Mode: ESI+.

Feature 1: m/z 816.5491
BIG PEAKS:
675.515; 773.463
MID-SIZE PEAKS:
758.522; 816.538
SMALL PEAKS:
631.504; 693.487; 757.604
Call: Composition C45H80NNaO8P+; not identified further. A better scan would help confirm this. RT 1301 s.

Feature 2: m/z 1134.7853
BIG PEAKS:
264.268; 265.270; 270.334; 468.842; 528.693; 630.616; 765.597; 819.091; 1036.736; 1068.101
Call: Tentative composition C60H112NO18+. RT 1358 s.

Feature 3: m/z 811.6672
BIG PEAKS:
184.007; 751.558
MID-SIZE PEAKS:
670.588 [C40H81NO4P+]; 752.528; 793.662
SMALL PEAKS:
627.500; 628.555
Call: Probably SM 42:3;O2, C47H91N2O6P, as [M+H]+. A better scan would help confirm this. RT 1340 s.

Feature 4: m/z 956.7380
BIG PEAKS:
264.269 [C18H34N+]
MID-SIZE PEAKS:
252.269 [C17H34N+]; 282.279 [C18H36NO+]; 632.635 [C42H82NO2+]
SMALL PEAKS:
614.624 [C42H80NO+]; 616.640 [C42H82NO+]
Call: Tentatively the lipid Hex2Cer 42:1;O2 (C54H103NO13, [M+H-H2O]+). RT 1438 s.

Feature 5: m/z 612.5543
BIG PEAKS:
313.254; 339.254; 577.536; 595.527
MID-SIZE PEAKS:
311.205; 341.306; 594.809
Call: Composition C37H74NO5+; not identified further. A better scan would help confirm this. RT 1399 s.

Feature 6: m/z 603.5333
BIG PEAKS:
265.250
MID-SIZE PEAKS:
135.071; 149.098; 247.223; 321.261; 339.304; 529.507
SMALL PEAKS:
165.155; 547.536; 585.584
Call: Tentative composition C39H71O4+. RT 1395 s.

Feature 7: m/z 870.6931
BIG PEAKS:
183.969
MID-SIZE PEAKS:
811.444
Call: Tentative composition C50H97NO8P+. Much of the strong signal is not assigned to this ion. RT 1443 s.

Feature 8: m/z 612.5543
BIG PEAKS:
264.268 [C18H34N+]; 313.274 [C19H37O3+]; 339.289 [C21H39O3+]
MID-SIZE PEAKS:
115.045; 121.100; 229.071; 293.315; 311.260 [C22H33N+•]; 341.303; 577.524
Call: Tentative composition C37H74NO5+. A better scan would help confirm this. RT 1399 s.

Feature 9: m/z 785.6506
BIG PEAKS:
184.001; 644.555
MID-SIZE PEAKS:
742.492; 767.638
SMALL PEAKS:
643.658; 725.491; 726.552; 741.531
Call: Composition C45H90N2O6P+; not identified further. A better scan would help confirm this. RT 1337 s.

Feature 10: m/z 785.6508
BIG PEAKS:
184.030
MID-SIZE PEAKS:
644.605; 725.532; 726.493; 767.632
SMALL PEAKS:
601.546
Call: Composition C45H90N2O6P+; not identified further. RT 1319 s.

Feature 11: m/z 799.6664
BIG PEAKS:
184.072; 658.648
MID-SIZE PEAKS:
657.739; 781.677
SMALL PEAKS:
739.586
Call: Composition C46H92N2O6P+; not identified further. A better scan would help confirm this. RT 1370 s.

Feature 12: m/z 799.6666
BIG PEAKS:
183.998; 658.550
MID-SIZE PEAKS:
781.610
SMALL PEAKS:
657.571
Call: Composition C46H92N2O6P+; not identified further. A better scan would help confirm this. Much of the strong signal is not assigned to this ion. RT 1361 s.

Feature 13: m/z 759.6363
BIG PEAKS:
184.089
MID-SIZE PEAKS:
618.620 [C41H80NO2+]; 741.688
Call: Probably PE-Cer 41:1;O2, C43H87N2O6P, as [M+H]+. A better scan would help confirm this. RT 1317 s.

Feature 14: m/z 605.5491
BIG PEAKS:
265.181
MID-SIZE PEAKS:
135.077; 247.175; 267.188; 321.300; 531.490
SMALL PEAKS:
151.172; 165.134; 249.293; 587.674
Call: Composition C39H73O4+; not identified further. A better scan would help confirm this. RT 1342 s.

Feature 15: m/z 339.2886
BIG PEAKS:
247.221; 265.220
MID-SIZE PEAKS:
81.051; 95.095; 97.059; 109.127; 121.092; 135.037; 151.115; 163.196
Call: Composition C21H39O3+; not identified further. A better scan would help confirm this. Much of the strong signal is not assigned to this ion. RT 1402 s.

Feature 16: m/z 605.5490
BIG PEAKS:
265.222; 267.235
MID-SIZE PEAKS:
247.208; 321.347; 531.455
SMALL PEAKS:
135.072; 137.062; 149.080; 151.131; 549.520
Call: Composition C39H73O4+; not identified further. A better scan would help confirm this. RT 1332 s.

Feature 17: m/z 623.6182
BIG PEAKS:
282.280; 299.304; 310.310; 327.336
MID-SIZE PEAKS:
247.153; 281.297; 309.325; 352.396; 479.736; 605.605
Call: Reads as inorganic or metal-containing ion. A better scan would help confirm this. RT 1367 s.

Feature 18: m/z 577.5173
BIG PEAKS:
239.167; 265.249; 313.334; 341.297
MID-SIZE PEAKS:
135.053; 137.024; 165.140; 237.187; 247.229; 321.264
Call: Tentative composition C37H69O4+. A better scan would help confirm this. Much of the strong signal is not assigned to this ion. RT 1399 s.

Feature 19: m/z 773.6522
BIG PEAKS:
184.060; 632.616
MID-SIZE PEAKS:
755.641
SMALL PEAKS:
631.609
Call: Tentative composition C44H90N2O6P+. A better scan would help confirm this. RT 1361 s.

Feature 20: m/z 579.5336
BIG PEAKS:
95.085 [C7H11+]; 109.101 [C8H13+]; 579.535 [C37H71O4+ (precursor)]
MID-SIZE PEAKS:
97.101 [C7H13+]; 111.117 [C8H15+]; 123.117 [C9H15+]; 137.133 [C10H17+]; 239.237 [C16H31O+]; 267.269 [C18H35O+]
SMALL PEAKS:
151.148 [C11H19+]
Call: Tentative composition C37H71O4+. RT 1444 s.

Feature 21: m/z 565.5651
BIG PEAKS:
282.279 [C18H36NO+]; 299.305 [C18H39N2O+]; 310.310 [C20H40NO+]; 327.337 [C20H43N2O+]
MID-SIZE PEAKS:
281.295 [C18H37N2+]; 309.326 [C20H41N2+]
SMALL PEAKS:
565.567 [C36H73N2O2+ (precursor)]
Call: [M+H]+ of C36H72N2O2; a weak lead is N-[2-(hexadecanoylamino)ethyl]octadecanamide, CCCCCCCCCCCCCCCCCC(=O)NCCNC(=O)CCCCCCCCCCCCCCC or something close to it. Class: Fatty Acyls. RT 1368 s.
Ranked candidates for C36H72N2O2 [M+H]+: N-[2-(hexadecanoylamino)ethyl]octadecanamide, CCCCCCCCCCCCCCCCCC(=O)NCCNC(=O)CCCCCCCCCCCCCCC (0.62) | not listed (0.38)

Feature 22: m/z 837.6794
BIG PEAKS:
654.616; 778.608 [C44H86NNaO6P+ (loss of C3H9N)]
MID-SIZE PEAKS:
146.982 [C2H5NaO4P+]
SMALL PEAKS:
632.634 [C42H82NO2+]; 837.681 [C47H95N2NaO6P+ (precursor)]
Call: Probably SM 42:1;O2, C47H95N2O6P, as [M+Na]+. RT 1415 s.

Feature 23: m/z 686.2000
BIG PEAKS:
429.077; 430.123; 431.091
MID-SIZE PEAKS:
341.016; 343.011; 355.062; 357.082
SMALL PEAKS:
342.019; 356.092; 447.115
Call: Reads as siloxane background ion. A better scan would help confirm this. RT 1299 s.

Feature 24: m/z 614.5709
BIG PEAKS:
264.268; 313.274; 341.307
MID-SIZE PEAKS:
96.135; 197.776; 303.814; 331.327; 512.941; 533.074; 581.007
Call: Tentative composition C37H76NO5+. RT 1446 s.

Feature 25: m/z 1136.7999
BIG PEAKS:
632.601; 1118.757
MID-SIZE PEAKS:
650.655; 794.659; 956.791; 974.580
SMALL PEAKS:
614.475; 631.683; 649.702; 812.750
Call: Tentative composition C60H114NO18+. A better scan would help confirm this. Much of the strong signal is not assigned to this ion. RT 1419 s.

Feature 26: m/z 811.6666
BIG PEAKS:
184.087 [C13H12O+•]; 751.558
MID-SIZE PEAKS:
627.589; 752.596 [C44H83NO6P+ (loss of C3H9N)]; 793.703
SMALL PEAKS:
628.606
Call: Probably SM 42:3;O2, C47H91N2O6P, as [M+H]+. A better scan would help confirm this. RT 1330 s.

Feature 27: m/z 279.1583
BIG PEAKS:
149.023 [C8H5O3+]
Call: Likely formula C16H22O4 ([M+H]+, ion C16H23O4+). Class: Benzene and substituted derivatives. RT 1426 s.
Ranked candidates for C16H22O4 [M+H]+: Dibutyl phthalate, CCCCOC(=O)c1ccccc1C(=O)OCCCC (0.27) | Diisobutyl phthalate, CC(C)COC(=O)c1ccccc1C(=O)OCC(C)C (0.06) | Octyl hydrogen phthalate, CCCCCCCCOC(=O)c1ccccc1C(=O)O (0.05) | not listed (0.62)

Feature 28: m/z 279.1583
BIG PEAKS:
149.023 [C8H5O3+]
SMALL PEAKS:
262.180
Call: Likely formula C16H22O4 ([M+H]+, ion C16H23O4+). Class: Benzene and substituted derivatives. RT 1356 s.
Ranked candidates for C16H22O4 [M+H]+: Dibutyl phthalate, CCCCOC(=O)c1ccccc1C(=O)OCCCC (0.30) | Diisobutyl phthalate, CC(C)COC(=O)c1ccccc1C(=O)OCC(C)C (0.07) | MEHP, CCCCC(CC)COC(=O)c1ccccc1C(=O)O (0.05) | not listed (0.58)

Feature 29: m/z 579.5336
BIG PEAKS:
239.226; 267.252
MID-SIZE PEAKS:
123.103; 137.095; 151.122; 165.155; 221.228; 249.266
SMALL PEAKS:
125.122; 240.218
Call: Composition C37H71O4+; not identified further. A better scan would help confirm this. RT 1444 s.

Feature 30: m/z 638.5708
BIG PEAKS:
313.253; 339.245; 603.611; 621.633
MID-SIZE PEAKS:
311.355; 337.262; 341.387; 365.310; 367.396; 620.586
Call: Tentative composition C39H76NO5+. Much of the strong signal is not assigned to this ion. RT 1405 s.

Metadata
Organism: Homo sapiens
MS platform: LTQ Orbitrap Velos
Sample metadata: material: cultured cells (lipid extract); treatment: Zika virus infection; strain: Huh7 cell line; method: positive ion mode lipidomics, LC-MS/MS; time: 24 h post infection
Study: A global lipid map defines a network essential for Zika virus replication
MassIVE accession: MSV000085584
